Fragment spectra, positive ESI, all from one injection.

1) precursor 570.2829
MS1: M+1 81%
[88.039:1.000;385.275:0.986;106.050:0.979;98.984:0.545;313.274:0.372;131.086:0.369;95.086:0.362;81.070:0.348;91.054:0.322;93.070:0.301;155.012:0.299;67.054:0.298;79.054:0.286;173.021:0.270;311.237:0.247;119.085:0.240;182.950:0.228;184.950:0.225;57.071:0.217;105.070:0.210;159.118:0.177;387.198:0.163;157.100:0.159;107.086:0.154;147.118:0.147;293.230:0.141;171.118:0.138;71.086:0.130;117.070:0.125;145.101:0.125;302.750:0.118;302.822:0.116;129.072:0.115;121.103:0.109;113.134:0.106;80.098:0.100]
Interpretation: Fragments with one fitting formula: 145.101 C11H13+, 131.086 C10H11+, 119.085 C9H11+, 117.070 C9H9+, 106.050 C3H8NO3+, 105.070 C8H9+, 95.086 C7H11+, 93.070 C7H9+, 91.054 C7H7+, 88.039 C3H6NO2+, 81.070 C6H9+, 79.054 C6H7+, 71.086 C5H11+, 67.054 C5H7+. Possible markers: 91.054 (benzyl or tropylium). No confident formula. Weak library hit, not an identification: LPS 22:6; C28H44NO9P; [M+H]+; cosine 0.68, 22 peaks. Eluted at 16.2 min. Collision energy 32.

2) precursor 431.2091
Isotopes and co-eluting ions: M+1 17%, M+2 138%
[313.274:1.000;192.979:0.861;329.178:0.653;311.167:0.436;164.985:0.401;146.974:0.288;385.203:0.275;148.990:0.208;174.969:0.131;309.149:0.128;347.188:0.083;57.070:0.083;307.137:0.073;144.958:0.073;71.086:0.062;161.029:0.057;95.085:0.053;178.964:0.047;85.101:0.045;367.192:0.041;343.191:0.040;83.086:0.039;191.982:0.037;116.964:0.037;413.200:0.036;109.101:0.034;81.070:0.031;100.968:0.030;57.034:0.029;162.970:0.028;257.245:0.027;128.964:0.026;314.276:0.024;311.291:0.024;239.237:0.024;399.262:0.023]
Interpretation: Neutral losses: CH2O2 to 385.203. Fragments with one fitting formula: 95.085 C7H11+, 71.086 C5H11+, 57.070 C4H9+. No confident formula. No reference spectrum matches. Eluted at 16.2 min. Collision energy 32.

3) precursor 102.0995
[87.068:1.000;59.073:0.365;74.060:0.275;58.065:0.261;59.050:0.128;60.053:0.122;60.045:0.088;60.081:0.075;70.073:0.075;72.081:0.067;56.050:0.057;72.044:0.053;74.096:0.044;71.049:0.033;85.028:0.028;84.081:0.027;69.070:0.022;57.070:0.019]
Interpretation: No confident formula. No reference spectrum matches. The spectrum may be mixed. Eluted at 16.2 min. Collision energy 32.

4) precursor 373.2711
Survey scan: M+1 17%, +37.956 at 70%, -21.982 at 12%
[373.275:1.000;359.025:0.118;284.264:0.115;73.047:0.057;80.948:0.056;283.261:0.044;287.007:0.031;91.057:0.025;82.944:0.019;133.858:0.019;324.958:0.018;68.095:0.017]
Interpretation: Likely siloxane background ion. Eluted at 16.2 min. Collision energy 32.

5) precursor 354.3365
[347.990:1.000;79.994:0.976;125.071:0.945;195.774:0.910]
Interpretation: Best ion formula, uncertain: C22H44NO2+. This ion alone may not settle the call. The spectrum may be mixed. Eluted at 16.2 min. Collision energy 32.

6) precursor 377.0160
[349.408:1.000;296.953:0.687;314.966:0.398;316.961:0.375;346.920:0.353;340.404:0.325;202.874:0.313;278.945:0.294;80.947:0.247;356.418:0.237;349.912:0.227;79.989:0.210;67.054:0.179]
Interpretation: Likely inorganic or metal-containing ion. The spectrum may be mixed. Eluted at 16.2 min. Collision energy 32.

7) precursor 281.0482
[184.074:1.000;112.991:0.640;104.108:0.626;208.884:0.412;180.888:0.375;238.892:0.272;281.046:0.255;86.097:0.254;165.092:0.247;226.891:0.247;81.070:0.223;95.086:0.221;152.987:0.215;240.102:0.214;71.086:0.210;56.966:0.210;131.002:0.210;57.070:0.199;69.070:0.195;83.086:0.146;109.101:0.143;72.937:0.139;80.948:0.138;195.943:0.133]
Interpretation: Likely inorganic or metal-containing ion. This scan alone may not settle the call. The spectrum may be mixed. Eluted at 16.3 min. Collision energy 32.

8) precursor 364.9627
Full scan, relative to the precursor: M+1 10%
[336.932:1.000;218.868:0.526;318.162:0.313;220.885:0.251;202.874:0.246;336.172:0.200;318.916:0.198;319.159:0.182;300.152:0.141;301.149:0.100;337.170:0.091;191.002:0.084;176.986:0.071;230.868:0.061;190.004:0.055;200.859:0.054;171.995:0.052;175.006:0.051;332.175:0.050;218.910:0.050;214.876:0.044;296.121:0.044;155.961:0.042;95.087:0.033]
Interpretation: Likely inorganic or metal-containing ion. Eluted at 16.3 min. Collision energy 32.

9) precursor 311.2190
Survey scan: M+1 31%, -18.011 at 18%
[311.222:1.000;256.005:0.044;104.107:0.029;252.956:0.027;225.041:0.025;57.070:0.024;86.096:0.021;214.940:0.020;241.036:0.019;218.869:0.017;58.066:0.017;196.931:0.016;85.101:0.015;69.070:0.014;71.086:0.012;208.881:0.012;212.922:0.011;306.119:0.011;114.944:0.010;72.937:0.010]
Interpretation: Likely siloxane background ion. This scan alone may not settle the call. Eluted at 16.3 min. Collision energy 32.

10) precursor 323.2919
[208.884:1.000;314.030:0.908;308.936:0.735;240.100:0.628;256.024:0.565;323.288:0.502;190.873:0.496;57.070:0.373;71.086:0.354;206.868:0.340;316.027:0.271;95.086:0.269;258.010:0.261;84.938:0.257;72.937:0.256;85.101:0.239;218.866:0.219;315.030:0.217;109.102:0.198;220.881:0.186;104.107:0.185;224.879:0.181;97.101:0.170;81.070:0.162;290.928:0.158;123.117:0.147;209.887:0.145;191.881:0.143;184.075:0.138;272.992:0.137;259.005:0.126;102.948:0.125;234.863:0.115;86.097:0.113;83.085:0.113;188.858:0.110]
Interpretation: Fragments with one fitting formula: 123.117 C9H15+, 104.107 C5H14NO+, 97.101 C7H13+, 95.086 C7H11+, 86.097 C5H12N+, 85.101 C6H13+, 83.085 C6H11+, 81.070 C6H9+, 71.086 C5H11+, 57.070 C4H9+. Possible markers: 104.107 (choline). No confident formula. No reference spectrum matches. The spectrum may be mixed. Eluted at 16.3 min. Collision energy 32.

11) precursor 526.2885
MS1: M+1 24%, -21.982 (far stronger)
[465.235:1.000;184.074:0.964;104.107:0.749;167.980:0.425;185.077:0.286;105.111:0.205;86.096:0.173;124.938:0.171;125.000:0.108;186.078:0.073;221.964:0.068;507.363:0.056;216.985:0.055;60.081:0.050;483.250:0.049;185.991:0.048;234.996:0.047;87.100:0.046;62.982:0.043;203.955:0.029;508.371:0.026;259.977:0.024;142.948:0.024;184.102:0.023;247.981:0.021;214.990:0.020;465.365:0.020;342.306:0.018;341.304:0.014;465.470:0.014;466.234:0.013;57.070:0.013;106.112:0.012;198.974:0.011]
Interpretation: Fragments with one fitting formula: 104.107 C5H14NO+, 86.096 C5H12N+. Possible markers: 104.107 (choline). No confident formula. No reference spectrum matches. Eluted at 16.3 min. Collision energy 32.

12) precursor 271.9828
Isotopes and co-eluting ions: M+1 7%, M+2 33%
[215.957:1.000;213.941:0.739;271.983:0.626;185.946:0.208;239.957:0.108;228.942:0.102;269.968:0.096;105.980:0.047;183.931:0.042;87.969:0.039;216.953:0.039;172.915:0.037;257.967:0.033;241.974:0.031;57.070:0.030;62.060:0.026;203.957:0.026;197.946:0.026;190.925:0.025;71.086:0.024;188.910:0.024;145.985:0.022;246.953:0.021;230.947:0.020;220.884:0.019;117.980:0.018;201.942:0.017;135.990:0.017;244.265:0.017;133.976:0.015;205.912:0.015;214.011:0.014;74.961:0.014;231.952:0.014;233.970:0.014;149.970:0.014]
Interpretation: Likely inorganic or metal-containing ion. Eluted at 16.3 min. Collision energy 32.

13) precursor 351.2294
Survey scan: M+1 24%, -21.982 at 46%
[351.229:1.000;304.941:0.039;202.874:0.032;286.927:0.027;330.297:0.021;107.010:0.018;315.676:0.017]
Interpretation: Composition C22H32NaO2+; not identified further. This ion alone may not settle the call. Eluted at 16.3 min. Collision energy 32.

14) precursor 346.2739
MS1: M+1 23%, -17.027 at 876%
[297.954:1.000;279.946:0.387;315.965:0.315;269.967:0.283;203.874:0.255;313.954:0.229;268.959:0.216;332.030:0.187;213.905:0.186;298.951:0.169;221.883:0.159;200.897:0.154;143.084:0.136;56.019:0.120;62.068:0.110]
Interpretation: Best ion formula, uncertain: C22H36NO2+. This scan alone may not settle the call. Much of the strong signal is not assigned to this ion. Eluted at 16.3 min. Collision energy 32.

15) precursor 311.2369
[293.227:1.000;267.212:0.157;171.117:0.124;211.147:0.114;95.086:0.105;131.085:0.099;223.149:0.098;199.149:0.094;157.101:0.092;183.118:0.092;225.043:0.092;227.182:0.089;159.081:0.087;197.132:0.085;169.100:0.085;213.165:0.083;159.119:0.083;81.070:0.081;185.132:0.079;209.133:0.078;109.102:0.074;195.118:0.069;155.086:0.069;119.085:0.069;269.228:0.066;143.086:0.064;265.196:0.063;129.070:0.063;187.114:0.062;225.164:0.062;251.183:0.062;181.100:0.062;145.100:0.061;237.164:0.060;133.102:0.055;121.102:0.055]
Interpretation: Neutral losses: H2O to 293.227. Formula candidates: C22H31O+ 0.96. Under C22H31O+: peaks explained: 293.227 C22H29+, 265.196 C20H25+, 237.164 C18H21+, 225.164 C17H21+, 223.149 C17H19+, 209.133 C16H17+, 199.149 C15H19+, 197.132 C15H17+, 185.132 C14H17+, 171.117 C13H15+, 159.081 C11H11O+, 157.101 C12H13+, 155.086 C12H11+, 145.100 C11H13+, 143.086 C11H11+, 133.102 C10H13+, 131.085 C10H11+, 129.070 C10H9+, 121.102 C9H13+, 119.085 C9H11+, 109.102 C8H13+, 95.086 C7H11+, 81.070 C6H9+. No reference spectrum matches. The spectrum may be mixed. Eluted at 16.3 min. Collision energy 32.

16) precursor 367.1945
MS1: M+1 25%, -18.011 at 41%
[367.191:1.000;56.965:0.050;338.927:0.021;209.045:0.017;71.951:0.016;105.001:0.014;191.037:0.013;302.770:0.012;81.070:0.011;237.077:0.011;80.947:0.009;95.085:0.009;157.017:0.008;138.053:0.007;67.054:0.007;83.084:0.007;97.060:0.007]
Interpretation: Fragments with one fitting formula: 81.070 C6H9+, 67.054 C5H7+. No confident formula. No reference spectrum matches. Eluted at 16.3 min. Collision energy 32.

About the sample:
Organism: Homo sapiens
Mass spectrometer: Thermo Q Exactive HF-X Orbitrap
Material: seminal plasma
Birth outcome: Live birth
Clinical group: low semen quality
Run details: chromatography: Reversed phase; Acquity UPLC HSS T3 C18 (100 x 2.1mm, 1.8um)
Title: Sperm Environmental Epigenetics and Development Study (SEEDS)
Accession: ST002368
